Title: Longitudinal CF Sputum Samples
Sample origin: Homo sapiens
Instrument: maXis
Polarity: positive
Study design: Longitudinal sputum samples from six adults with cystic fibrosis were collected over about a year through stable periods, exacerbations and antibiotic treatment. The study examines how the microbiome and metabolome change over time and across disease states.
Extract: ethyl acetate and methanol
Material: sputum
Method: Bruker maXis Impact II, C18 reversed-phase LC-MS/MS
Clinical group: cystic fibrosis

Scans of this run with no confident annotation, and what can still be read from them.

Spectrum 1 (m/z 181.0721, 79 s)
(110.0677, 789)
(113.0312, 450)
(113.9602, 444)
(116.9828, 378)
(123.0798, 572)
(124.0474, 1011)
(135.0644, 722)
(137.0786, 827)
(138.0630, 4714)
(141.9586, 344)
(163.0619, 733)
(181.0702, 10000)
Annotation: The ion is C7H9N4O2+. A better scan would help confirm this.

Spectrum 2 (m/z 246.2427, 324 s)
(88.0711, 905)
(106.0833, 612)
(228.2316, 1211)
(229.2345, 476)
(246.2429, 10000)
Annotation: The ion is C14H32NO2+.

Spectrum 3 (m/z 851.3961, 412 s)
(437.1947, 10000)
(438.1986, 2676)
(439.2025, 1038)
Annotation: Tentative composition C48H60NaO12+.

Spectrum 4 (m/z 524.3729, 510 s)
(86.0908, 796)
(88.0357, 303)
(95.0796, 423)
(99.0359, 318)
(104.1033, 2725)
(123.0413, 423)
(124.9963, 1372)
(139.0045, 403)
(179.0669, 323)
(179.1048, 318)
(184.0722, 10000) "C5H15NO4P+"
(185.0771, 771)
(223.0929, 492)
(237.1086, 358)
(258.1089, 602) "C8H21NO6P+"
(267.1207, 363)
(281.1034, 343)
(293.1432, 338)
(341.3052, 1437) "C21H41O3+"
(506.3647, 308)
(524.3712, 766) "C26H55NO7P+ precursor"
Annotation: The ion is C26H55NO7P+. Likely class: Glycerophospholipids. A better scan would help confirm this.

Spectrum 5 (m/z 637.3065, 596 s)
(83.0438, 358)
(147.1145, 1478)
(163.0132, 362)
(189.1639, 321)
(239.0470, 750)
(295.1100, 403)
(337.0242, 6729)
(338.0275, 782)
(393.0863, 6675) "C15H23O8P2+"
(394.0925, 1115)
(469.1175, 1262) "C21H27O8P2+"
(470.1241, 357)
(525.1801, 5063) "C25H35O8P2+"
(526.1852, 1378)
(581.2432, 10000) "C29H43O8P2+ (C4H8 lost)"
(582.2455, 3105)
(583.2526, 637) "C29H45O8P2+ (C4H6 lost)"
(637.3066, 1844) "C33H51O8P2+ precursor"
Annotation: Tentative composition C33H51O8P2+.
Ranked candidates for C33H50O8P2 [M+H]+: 47% CC(C)(C)c1ccc(OP2(=O)OCC3(CO2)COP(=O)(Oc2ccc(C(C)(C)C)cc2C(C)(C)C)OC3)c(C(C)(C)C)c1 | 53% none of these

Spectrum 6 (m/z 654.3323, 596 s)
(115.0725, 626)
(123.0383, 2522)
(137.0577, 731)
(179.0629, 568)
(181.0787, 645)
(193.0830, 1541)
(209.0784, 587) "C11H13O4+"
(223.0937, 1241)
(237.1097, 866)
(239.0717, 587)
(255.1218, 953) "C13H19O5+"
(267.1178, 703) "C21H15+"
(271.1161, 616)
(279.1209, 953) "C15H19O5+"
(295.1497, 876) "C23H19+"
(311.1535, 799)
(323.1601, 587)
(325.1608, 606)
(329.1606, 693)
(335.1853, 577) "C19H27O5+"
(337.0257, 1935)
(337.1161, 635)
(341.1589, 963)
(343.1689, 799)
(351.1781, 751)
(351.2143, 837) "C20H31O5+"
(393.0887, 2386)
(393.2629, 616) "C23H37O5+"
(394.0962, 1078) "C18H22NO5P2+"
(469.1282, 654)
(525.1819, 2108) "C25H35O8P2+"
(581.2452, 10000) "C29H43O8P2+ (C4H11N lost)"
(582.2439, 3425)
(583.2527, 1116) "C29H45O8P2+ (C4H9N lost)"
(637.3028, 3899) "C33H51O8P2+ (NH3 lost)"
(638.3072, 2839)
Annotation: Tentative composition C33H54NO8P2+. The call may need more than this one scan.

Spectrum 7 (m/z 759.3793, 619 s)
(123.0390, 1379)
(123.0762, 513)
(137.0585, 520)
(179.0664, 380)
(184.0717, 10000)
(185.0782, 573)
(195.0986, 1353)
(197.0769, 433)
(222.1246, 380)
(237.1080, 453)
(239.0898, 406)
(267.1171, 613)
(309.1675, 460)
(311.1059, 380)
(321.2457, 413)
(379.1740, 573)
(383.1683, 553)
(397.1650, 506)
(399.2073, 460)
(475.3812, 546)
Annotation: Unknown.

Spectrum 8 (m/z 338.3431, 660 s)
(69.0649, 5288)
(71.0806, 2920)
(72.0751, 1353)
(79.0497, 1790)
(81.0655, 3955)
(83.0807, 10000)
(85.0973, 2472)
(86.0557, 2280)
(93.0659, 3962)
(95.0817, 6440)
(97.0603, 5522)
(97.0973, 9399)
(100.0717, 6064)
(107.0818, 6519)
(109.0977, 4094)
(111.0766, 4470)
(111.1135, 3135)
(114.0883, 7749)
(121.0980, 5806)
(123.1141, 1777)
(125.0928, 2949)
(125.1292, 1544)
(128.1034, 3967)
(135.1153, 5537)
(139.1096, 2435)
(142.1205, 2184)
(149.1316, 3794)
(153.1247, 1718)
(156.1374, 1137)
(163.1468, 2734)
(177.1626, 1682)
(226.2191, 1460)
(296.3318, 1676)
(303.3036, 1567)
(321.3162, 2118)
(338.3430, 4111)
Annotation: Tentative composition C22H44NO+. A better scan would help confirm this. Much of the strong signal is not assigned to this ion.
